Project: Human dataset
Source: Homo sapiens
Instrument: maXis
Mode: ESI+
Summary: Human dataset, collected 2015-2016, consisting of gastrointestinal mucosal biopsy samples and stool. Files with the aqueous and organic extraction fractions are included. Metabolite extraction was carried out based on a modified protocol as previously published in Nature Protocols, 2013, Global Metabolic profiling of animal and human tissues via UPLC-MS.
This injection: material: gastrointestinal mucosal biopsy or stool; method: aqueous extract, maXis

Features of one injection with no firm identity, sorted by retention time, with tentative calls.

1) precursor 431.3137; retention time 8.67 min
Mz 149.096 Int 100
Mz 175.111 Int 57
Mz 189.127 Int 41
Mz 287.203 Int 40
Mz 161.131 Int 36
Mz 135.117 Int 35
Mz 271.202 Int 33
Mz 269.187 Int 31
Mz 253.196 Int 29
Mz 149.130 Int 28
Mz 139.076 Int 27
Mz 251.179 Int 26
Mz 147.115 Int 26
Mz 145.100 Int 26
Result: Tentative composition C27H43O4+.

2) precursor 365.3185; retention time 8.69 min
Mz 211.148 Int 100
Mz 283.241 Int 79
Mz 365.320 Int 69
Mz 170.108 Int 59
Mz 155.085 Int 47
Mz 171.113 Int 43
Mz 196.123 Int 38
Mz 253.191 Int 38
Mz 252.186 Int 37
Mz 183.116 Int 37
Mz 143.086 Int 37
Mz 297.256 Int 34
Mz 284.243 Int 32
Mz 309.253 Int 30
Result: Tentative composition C27H41+. (p = 0.75).
Structure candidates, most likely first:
Cc1cc2c(c3c1C(C(C)CCCC(C)C)CC3)CCC1CC(O)CCC21C as [M+H-H2O]+, p=0.09
Cc1c2c(cc3c1CCC1(C)C3CCC1C(C)CCCC(C)C)C=CCC2 as [M+H]+, p=0.05
other, p=0.86
Fragment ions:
143.086 C11H11+
155.085 C12H11+
170.108 C13H14+•
183.116 C14H15+ (loss of C13H26)
211.148 C16H19+ (loss of C11H22)
252.186 C19H24+•
283.241 C21H31+ (loss of C6H10)
297.256 C22H33+ (loss of C5H8)
365.320 C27H41+ precursor

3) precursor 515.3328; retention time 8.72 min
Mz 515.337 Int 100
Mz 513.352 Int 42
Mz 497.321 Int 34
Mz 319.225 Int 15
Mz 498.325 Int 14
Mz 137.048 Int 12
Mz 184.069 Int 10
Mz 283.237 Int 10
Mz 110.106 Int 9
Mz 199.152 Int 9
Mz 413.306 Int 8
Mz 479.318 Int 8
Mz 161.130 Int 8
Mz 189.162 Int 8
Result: Tentative composition C29H48NaO6+. A better scan would help confirm this.

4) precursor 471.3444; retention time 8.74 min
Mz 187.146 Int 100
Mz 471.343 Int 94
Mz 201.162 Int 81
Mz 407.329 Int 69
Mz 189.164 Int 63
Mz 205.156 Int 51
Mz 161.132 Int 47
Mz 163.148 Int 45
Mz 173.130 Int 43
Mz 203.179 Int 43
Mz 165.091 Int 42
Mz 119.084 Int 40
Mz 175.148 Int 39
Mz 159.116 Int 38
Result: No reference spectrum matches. Formula: undetermined. Precursor loses CH2O2 + H2O to 407.329. Low-mass fragments fit 163.148 C12H19+, 159.116 C12H15+.

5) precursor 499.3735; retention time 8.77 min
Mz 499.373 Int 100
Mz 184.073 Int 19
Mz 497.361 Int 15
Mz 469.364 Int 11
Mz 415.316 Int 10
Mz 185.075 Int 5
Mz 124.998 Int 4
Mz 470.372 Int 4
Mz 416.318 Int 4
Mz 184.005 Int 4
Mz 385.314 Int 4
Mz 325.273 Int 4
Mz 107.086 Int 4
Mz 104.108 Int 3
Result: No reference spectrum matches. Formula: undetermined. Precursor loses CH2O to 469.364. Low-mass fragments fit 107.086 C8H11+, 104.108 C5H14NO+.

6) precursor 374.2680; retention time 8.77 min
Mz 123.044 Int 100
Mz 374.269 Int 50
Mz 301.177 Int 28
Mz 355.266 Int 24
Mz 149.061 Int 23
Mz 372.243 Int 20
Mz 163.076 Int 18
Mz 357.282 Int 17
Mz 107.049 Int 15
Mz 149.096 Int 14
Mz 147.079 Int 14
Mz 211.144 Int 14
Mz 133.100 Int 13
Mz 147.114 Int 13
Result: Tentative composition C23H36NO3+. (p = 0.83).
Fragment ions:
107.049 C7H7O+
123.044 C7H7O2+
133.100 C10H13+
147.079 C10H11O+
149.096 C10H13O+
163.076 C10H11O2+
374.269 C23H36NO3+ precursor

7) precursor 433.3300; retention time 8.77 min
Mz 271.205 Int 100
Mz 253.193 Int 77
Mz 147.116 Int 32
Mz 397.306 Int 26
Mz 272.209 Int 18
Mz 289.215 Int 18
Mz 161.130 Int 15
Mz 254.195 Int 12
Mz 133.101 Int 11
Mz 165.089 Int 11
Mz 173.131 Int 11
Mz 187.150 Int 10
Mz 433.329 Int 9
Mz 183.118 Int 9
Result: Composition C27H45O4+; not identified further. A better scan would help confirm this.

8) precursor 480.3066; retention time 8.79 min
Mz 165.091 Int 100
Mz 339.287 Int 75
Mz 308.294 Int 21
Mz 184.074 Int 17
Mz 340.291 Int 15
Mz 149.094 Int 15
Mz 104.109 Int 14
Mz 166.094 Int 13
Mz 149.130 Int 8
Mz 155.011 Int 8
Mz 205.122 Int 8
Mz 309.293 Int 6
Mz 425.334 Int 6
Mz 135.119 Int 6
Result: Composition C23H47NO7P+; not identified further. A better scan would help confirm this. (p = 0.98).
Fragment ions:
155.011 C3H8O5P+
165.091 C10H13O2+
184.074 C5H15NO4P+
205.122 C13H17O2+
308.294 C20H38NO+ (loss of C3H9O6P)

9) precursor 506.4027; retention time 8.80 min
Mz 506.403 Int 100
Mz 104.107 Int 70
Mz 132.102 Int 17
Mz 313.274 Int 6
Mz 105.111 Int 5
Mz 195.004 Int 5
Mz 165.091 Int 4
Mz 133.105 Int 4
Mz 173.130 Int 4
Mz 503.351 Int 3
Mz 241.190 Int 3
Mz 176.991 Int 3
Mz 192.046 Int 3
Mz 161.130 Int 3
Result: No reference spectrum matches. Candidate ion formulas, none certain: C27H56NO7+ (48% of fragment height). Under C27H56NO7+: fragment formulas: 313.274 C19H37O3+, 165.091 C10H13O2+.

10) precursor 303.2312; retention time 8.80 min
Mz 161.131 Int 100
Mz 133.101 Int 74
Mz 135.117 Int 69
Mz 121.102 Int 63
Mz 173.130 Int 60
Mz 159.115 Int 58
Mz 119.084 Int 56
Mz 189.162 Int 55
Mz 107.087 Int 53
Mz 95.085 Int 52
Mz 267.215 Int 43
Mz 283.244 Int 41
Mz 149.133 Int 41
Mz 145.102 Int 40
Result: Composition C20H31O2+; not identified further.

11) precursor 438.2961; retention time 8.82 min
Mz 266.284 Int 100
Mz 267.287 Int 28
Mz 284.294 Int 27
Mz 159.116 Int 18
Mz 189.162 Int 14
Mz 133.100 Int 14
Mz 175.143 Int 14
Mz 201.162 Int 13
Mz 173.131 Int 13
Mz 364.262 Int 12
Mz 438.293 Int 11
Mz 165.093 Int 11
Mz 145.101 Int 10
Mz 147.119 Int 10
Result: A weak lead: LPE O-16:1, C21H44NO6P, [M+H]+. A better scan would help confirm this. (p = 0.55).
Fragment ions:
145.101 C11H13+
159.116 C12H15+
266.284 C18H36N+ (loss of C3H9O6P)
284.294 C18H38NO+ (loss of C3H7O5P)
364.262 C18H39NO4P+ (loss of C3H6O2)
438.293 C21H45NO6P+ precursor

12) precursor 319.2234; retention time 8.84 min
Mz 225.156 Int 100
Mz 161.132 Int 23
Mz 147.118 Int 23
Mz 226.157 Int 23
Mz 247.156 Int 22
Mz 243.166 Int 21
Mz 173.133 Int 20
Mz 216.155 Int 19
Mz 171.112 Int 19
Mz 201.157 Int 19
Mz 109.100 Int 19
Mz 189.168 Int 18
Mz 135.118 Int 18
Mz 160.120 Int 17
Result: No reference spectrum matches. Formula: undetermined. Low-mass fragments fit 147.118 C11H15+, 135.118 C10H15+.

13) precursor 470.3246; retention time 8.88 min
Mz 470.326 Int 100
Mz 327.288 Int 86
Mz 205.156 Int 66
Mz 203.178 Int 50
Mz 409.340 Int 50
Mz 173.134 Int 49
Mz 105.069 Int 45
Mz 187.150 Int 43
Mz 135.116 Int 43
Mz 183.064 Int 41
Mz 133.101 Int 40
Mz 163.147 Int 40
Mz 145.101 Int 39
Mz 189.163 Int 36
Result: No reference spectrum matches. Formula: undetermined. Low-mass fragments fit 145.101 C11H13+, 133.101 C10H13+, 105.069 C8H9+.

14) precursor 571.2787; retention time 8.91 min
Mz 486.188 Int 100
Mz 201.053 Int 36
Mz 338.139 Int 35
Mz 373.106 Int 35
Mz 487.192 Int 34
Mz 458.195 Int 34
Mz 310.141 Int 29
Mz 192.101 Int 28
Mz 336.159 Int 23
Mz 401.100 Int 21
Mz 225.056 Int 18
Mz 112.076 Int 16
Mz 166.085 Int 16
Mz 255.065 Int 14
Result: [M+H]+ of C34H38N2O6; a weak lead is O=C(C1C=CC(c2ccc3c(c2)OCO3)C(C=Cc2ccc3c(c2)OCO3)C1C(=O)N1CCCCC1)N1CCCCC1 or something close to it. Likely class: Benzodioxoles. (p = 0.51).
Structure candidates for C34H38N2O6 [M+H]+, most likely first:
O=C(C1C=CC(c2ccc3c(c2)OCO3)C(C=Cc2ccc3c(c2)OCO3)C1C(=O)N1CCCCC1)N1CCCCC1, p=0.29
O=C(C1C=CC(c2ccc3c(c2)OCO3)C(C(=O)N2CCCCC2)C1C=Cc1ccc2c(c1)OCO2)N1CCCCC1, p=0.13
Pipercyclobutanamide A(rel), O=C(C=CC1C(C=Cc2ccc3c(c2)OCO3)C(C(=O)N2CCCCC2)C1c1ccc2c(c1)OCO2)N1CCCCC1, p=0.05
O=C(C=CC1C(c2ccc3c(c2)OCO3)C=CC(C(=O)N2CCCCC2)C1c1ccc2c(c1)OCO2)N1CCCCC1, p=0.05
O=C(C1C(C=Cc2ccc3c(c2)OCO3)C(C=Cc2ccc3c(c2)OCO3)C1C(=O)N1CCCCC1)N1CCCCC1, p=0.03
other, p=0.45
Fragment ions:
112.076 C6H10NO+
192.101 C11H14NO2+
255.065 C15H11O4+
310.141 C16H22O6+•
336.159 C21H22NO3+
338.139 C20H20NO4+
373.106 C23H17O5+ (loss of C11H22N2O)
401.100 C24H17O6+ (loss of C10H22N2)
458.195 C28H28NO5+ (loss of C6H11NO)
486.188 C29H28NO6+ (loss of C5H11N)

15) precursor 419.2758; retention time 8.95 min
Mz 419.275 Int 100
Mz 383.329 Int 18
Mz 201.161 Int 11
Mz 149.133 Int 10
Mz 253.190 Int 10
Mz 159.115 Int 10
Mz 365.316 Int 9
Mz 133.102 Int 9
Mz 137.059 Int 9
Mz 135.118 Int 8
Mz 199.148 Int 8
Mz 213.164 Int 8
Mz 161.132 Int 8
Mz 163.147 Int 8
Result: Likely formula C23H40O5 ([M+Na]+, ion C23H40NaO5+). (p = 0.75).
Fragment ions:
133.102 C10H13+
135.118 C10H15+
137.059 C8H9O2+
149.133 C11H17+
161.132 C12H17+
199.148 C15H19+
213.164 C16H21+
419.275 C23H40NaO5+ precursor
